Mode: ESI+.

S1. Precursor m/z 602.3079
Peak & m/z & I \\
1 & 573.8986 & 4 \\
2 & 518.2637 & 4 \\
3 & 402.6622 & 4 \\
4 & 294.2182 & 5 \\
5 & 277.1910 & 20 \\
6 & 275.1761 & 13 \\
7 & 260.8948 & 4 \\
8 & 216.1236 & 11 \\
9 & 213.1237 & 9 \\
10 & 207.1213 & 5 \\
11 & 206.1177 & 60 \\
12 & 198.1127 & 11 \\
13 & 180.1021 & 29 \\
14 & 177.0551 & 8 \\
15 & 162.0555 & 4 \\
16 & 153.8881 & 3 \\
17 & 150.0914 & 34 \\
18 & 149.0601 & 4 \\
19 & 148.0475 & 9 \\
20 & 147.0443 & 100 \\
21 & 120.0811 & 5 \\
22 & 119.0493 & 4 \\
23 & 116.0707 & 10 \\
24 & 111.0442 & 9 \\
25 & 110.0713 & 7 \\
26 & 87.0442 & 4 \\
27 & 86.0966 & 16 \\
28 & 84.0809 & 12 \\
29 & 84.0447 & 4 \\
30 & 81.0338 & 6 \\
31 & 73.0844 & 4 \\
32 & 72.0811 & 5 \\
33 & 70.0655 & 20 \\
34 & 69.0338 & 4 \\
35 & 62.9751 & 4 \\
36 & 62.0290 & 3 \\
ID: Low-mass fragments fit 150.0914 C9H12NO+, 116.0707 C5H10NO2+, 111.0442 C6H7O2+, 110.0713 C5H8N3+, 86.0966 C5H12N+, 84.0809 C5H10N+, 81.0338 C5H5O+, 70.0655 C4H8N+. Often a marker: 86.0966 (leucine or isoleucine immonium), 70.0655 (proline immonium); isomers are possible. Candidate ion formulas, none certain: C31H44N3O9+, score 0.37. RT 2.6 min.

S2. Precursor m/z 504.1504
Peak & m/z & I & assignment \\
1 & 291.1958 & 8 &  \\
2 & 290.1863 & 13 &  \\
3 & 289.2162 & 7 &  \\
4 & 271.2060 & 10 &  \\
5 & 262.1923 & 5 &  \\
6 & 255.0661 & 5 & C15H11O4+ \\
7 & 253.1957 & 5 &  \\
8 & 208.0608 & 27 & C10H10NO4+ \\
9 & 205.1591 & 8 & C14H21O+ \\
10 & 190.0497 & 16 & C10H8NO3+ \\
11 & 177.0549 & 8 & C10H9O3+ \\
12 & 173.0968 & 5 & C12H13O+ \\
13 & 163.0585 & 6 &  \\
14 & 162.0552 & 100 & C9H8NO2+ \\
15 & 159.1171 & 6 & C12H15+ \\
16 & 151.0753 & 5 & C9H11O2+ \\
17 & 147.1171 & 5 & C11H15+ \\
18 & 145.1013 & 6 & C11H13+ \\
19 & 121.1013 & 9 & C9H13+ \\
20 & 120.0809 & 6 & C8H10N+ \\
21 & 119.0855 & 7 & C9H11+ \\
22 & 116.0708 & 9 & C5H10NO2+ \\
23 & 109.1014 & 5 & C8H13+ \\
24 & 109.0287 & 8 & C6H5O2+ \\
25 & 107.0856 & 8 & C8H11+ \\
26 & 107.0492 & 6 & C7H7O+ \\
27 & 97.0286 & 5 & C5H5O2+ \\
28 & 93.0698 & 6 & C7H9+ \\
29 & 86.0966 & 15 & C5H12N+ \\
30 & 85.0286 & 30 & C4H5O2+ \\
31 & 84.0809 & 9 & C5H10N+ \\
32 & 81.0702 & 10 & C6H9+ \\
33 & 73.0287 & 5 & C3H5O2+ \\
34 & 72.0811 & 11 & C4H10N+ \\
35 & 70.0656 & 19 & C4H8N+ \\
36 & 60.0813 & 6 & C3H10N+ \\
ID: Ion formula probably C24H26NO11+. A better scan would help confirm this. RT 2.7 min.

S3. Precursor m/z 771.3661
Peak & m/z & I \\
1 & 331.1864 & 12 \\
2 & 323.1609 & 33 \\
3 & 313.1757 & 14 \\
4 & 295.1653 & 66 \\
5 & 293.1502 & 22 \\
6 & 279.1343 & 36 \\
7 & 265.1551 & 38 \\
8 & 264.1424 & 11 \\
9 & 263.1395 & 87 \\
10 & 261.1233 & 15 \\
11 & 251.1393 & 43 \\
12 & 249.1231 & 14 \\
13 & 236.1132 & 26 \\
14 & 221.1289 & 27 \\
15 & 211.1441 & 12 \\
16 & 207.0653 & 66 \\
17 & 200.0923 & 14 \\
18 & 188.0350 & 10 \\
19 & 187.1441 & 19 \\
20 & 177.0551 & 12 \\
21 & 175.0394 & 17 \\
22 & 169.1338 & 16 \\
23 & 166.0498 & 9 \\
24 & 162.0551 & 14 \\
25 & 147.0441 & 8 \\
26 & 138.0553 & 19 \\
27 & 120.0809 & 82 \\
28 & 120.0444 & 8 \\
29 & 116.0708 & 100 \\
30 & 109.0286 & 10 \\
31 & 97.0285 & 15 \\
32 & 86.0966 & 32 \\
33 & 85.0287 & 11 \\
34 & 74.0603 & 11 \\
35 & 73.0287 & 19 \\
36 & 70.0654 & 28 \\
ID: Low-mass fragments fit 169.1338 C9H17N2O+, 166.0498 C8H8NO3+, 138.0553 C7H8NO2+, 120.0809 C8H10N+, 116.0708 C5H10NO2+, 109.0286 C6H5O2+, 97.0285 C5H5O2+, 86.0966 C5H12N+, 85.0287 C4H5O2+, 74.0603 C3H8NO+, 73.0287 C3H5O2+, 70.0654 C4H8N+. Often a marker: 120.0809 (phenylalanine immonium), 86.0966 (leucine or isoleucine immonium), 70.0654 (proline immonium); isomers are possible. RT 2.6 min.

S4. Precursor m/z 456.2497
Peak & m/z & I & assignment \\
1 & 456.2492 & 28 & C25H34N3O5+ (precursor) \\
2 & 439.2223 & 5 & C25H31N2O5+ loss of NH3 \\
3 & 327.1606 & 5 &  \\
4 & 310.2148 & 12 & C18H30O4+• \\
5 & 309.2006 & 16 &  \\
6 & 308.1971 & 8 & C16H26N3O3+ \\
7 & 294.2197 & 9 &  \\
8 & 293.2056 & 12 &  \\
9 & 293.1865 & 7 & C16H25N2O3+ \\
10 & 292.2025 & 7 & C16H26N3O2+ \\
11 & 292.1752 & 7 &  \\
12 & 277.1920 & 5 & C16H25N2O2+ \\
13 & 259.0961 & 7 & C15H15O4+ \\
14 & 249.1127 & 10 & C14H17O4+ \\
15 & 236.1283 & 8 & C13H18NO3+ \\
16 & 222.1128 & 12 & C12H16NO3+ \\
17 & 221.1290 & 5 & C12H17N2O2+ \\
18 & 221.1006 & 33 &  \\
19 & 220.0972 & 44 & C12H14NO3+ \\
20 & 213.1237 & 8 & C10H17N2O3+ \\
21 & 206.1179 & 14 & C12H16NO2+ \\
22 & 205.1057 & 17 &  \\
23 & 204.1022 & 77 & C12H14NO2+ \\
24 & 174.0586 & 8 &  \\
25 & 164.0426 & 14 &  \\
26 & 163.0392 & 30 & C9H7O3+ \\
27 & 162.0551 & 11 & C9H8NO2+ \\
28 & 148.0476 & 28 &  \\
29 & 147.0442 & 100 & C9H7O2+ \\
30 & 116.0707 & 11 & C5H10NO2+ \\
31 & 106.0653 & 10 & C7H8N+ \\
32 & 91.8909 & 5 &  \\
33 & 86.0966 & 16 & C5H12N+ \\
34 & 73.0845 & 6 &  \\
35 & 72.0811 & 61 & C4H10N+ \\
36 & 70.0655 & 17 & C4H8N+ \\
ID: Ion C25H34N3O5+, likely [M+H]+ of C25H33N3O5; structure open. A better scan would help confirm this. RT 2.5 min.
Possible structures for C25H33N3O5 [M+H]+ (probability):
- 0.05 O=C(C=Cc1ccc(O)c(O)c1)NCCCNCCCCNC(=O)CCc1ccc(O)cc1 (in silico)
- 0.04 O=C(C=Cc1ccc(O)c(O)c1)NCCCCNCCCNC(=O)CCc1ccc(O)cc1 (in silico)
- 0.03 NCCCCN(CCCNC(=O)CCc1ccc(O)cc1)C(=O)C=Cc1ccc(O)c(O)c1 (in silico)
- 0.88 none of these

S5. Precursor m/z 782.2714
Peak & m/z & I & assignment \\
1 & 589.8315 & 2 &  \\
2 & 482.2352 & 2 &  \\
3 & 310.1013 & 5 &  \\
4 & 309.0972 & 27 & C15H17O7+ \\
5 & 251.1665 & 2 &  \\
6 & 232.0248 & 2 &  \\
7 & 218.9198 & 2 &  \\
8 & 195.0659 & 2 &  \\
9 & 180.9385 & 2 &  \\
10 & 178.0583 & 11 &  \\
11 & 177.0548 & 100 & C10H9O3+ \\
12 & 175.0607 & 3 &  \\
13 & 166.1717 & 2 &  \\
14 & 162.0551 & 2 &  \\
15 & 152.8382 & 2 &  \\
16 & 147.0445 & 3 &  \\
17 & 145.0287 & 12 & C9H5O2+ \\
18 & 116.0708 & 4 &  \\
19 & 115.0391 & 7 & C5H7O3+ \\
20 & 110.0715 & 2 &  \\
21 & 109.0286 & 2 &  \\
22 & 97.0286 & 8 & C5H5O2+ \\
23 & 91.8927 & 3 &  \\
24 & 85.0285 & 3 &  \\
25 & 69.0339 & 7 & C4H5O+ \\
ID: Ion formula probably C32H48NO21+. RT 2.6 min.

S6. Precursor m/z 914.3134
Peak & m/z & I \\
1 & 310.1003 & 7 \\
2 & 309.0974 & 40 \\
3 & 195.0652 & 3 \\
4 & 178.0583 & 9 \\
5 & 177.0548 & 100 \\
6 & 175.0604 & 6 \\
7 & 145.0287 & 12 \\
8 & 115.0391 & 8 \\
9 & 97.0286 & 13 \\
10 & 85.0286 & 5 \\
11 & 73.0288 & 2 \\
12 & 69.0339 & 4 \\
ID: Low-mass fragments fit 115.0391 C5H7O3+, 97.0286 C5H5O2+. RT 2.5 min.

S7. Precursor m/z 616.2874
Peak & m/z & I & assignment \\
1 & 355.1544 & 8 & C21H23O5+ \\
2 & 326.1715 & 8 & C15H24N3O5+ \\
3 & 291.1706 & 10 & C16H23N2O3+ \\
4 & 289.1557 & 11 & C16H21N2O3+ \\
5 & 275.1752 & 17 & C16H23N2O2+ \\
6 & 273.1602 & 12 & C16H21N2O2+ \\
7 & 234.1341 & 16 & C10H20NO5+ \\
8 & 220.0973 & 64 & C12H14NO3+ \\
9 & 216.1236 & 29 & C10H18NO4+ \\
10 & 205.1053 & 11 &  \\
11 & 204.1023 & 100 & C12H14NO2+ \\
12 & 198.1125 & 20 & C10H16NO3+ \\
13 & 193.0861 & 14 & C11H13O3+ \\
14 & 181.1054 & 7 &  \\
15 & 181.0496 & 8 & C9H9O4+ \\
16 & 180.1021 & 88 & C10H14NO2+ \\
17 & 177.0550 & 15 & C10H9O3+ \\
18 & 167.0705 & 86 & C9H11O3+ \\
19 & 164.0425 & 11 &  \\
20 & 163.0755 & 25 & C10H11O2+ \\
21 & 163.0391 & 62 & C9H7O3+ \\
22 & 151.0758 & 8 & C9H11O2+ \\
23 & 150.0916 & 81 & C9H12NO+ \\
24 & 148.0475 & 10 &  \\
25 & 147.0442 & 96 & C9H7O2+ \\
26 & 137.0596 & 8 & C8H9O2+ \\
27 & 116.0709 & 7 & C5H10NO2+ \\
28 & 111.0442 & 20 & C6H7O2+ \\
29 & 110.0963 & 9 & C7H12N+ \\
30 & 97.0285 & 15 & C5H5O2+ \\
31 & 91.8904 & 8 &  \\
32 & 86.0966 & 23 & C5H12N+ \\
33 & 84.0810 & 31 & C5H10N+ \\
34 & 81.0338 & 13 & C5H5O+ \\
35 & 72.0811 & 17 & C4H10N+ \\
36 & 70.0655 & 22 & C4H8N+ \\
ID: Ion C31H42N3O10+, likely [M+H]+ of C31H41N3O10; structure open. RT 2.5 min.
Possible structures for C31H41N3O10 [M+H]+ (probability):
- 0.12 O=C(C=Cc1ccc(O)cc1)NCCCN(CCCCNCC(=O)C(O)C(O)C(O)CO)C(=O)C=Cc1ccc(O)c(O)c1 (in silico)
- 0.88 none of these

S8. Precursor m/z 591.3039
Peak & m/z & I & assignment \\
1 & 440.2188 & 6 & C24H30N3O5+ \\
2 & 329.1718 & 7 & C15H25N2O6+ \\
3 & 311.1606 & 15 & C15H23N2O5+ \\
4 & 301.1759 & 16 & C14H25N2O5+ \\
5 & 293.1493 & 23 & C15H21N2O4+ \\
6 & 284.1685 & 6 &  \\
7 & 283.1653 & 46 & C14H23N2O4+ \\
8 & 266.1582 & 6 &  \\
9 & 265.1550 & 52 & C14H21N2O3+ \\
10 & 264.1433 & 6 &  \\
11 & 263.1393 & 74 & C14H19N2O3+ \\
12 & 253.1553 & 5 & C13H21N2O3+ \\
13 & 249.1237 & 7 & C13H17N2O3+ \\
14 & 221.1285 & 15 & C12H17N2O2+ \\
15 & 219.1018 & 8 & C13H15O3+ \\
16 & 215.1389 & 5 & C10H19N2O3+ \\
17 & 213.1237 & 18 & C10H17N2O3+ \\
18 & 211.1450 & 5 & C11H19N2O2+ \\
19 & 209.0642 & 5 &  \\
20 & 190.1076 & 12 & C8H16NO4+ \\
21 & 188.0919 & 24 & C8H14NO4+ \\
22 & 177.0547 & 13 & C10H9O3+ \\
23 & 172.0969 & 6 & C8H14NO3+ \\
24 & 170.0812 & 22 & C8H12NO3+ \\
25 & 162.0551 & 9 & C9H8NO2+ \\
26 & 147.0443 & 8 & C9H7O2+ \\
27 & 126.0551 & 6 & C6H8NO2+ \\
28 & 120.0810 & 52 & C8H10N+ \\
29 & 116.0708 & 100 & C5H10NO2+ \\
30 & 91.8928 & 6 &  \\
31 & 91.8905 & 8 &  \\
32 & 86.0967 & 46 & C5H12N+ \\
33 & 84.0809 & 6 & C5H10N+ \\
34 & 74.0604 & 5 & C3H8NO+ \\
35 & 70.0655 & 40 & C4H8N+ \\
36 & 60.0448 & 5 & C2H6NO+ \\
ID: Ion formula probably C29H43N4O9+. This ion alone may not settle the call. RT 2.8 min.

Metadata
Species: Mus musculus
Mass spectrometer: Q Exactive
Method: C18 positive mode DDA Q Exactive
Material: feces
Dataset: Maternal Infant Mouse Antibiotics
MassIVE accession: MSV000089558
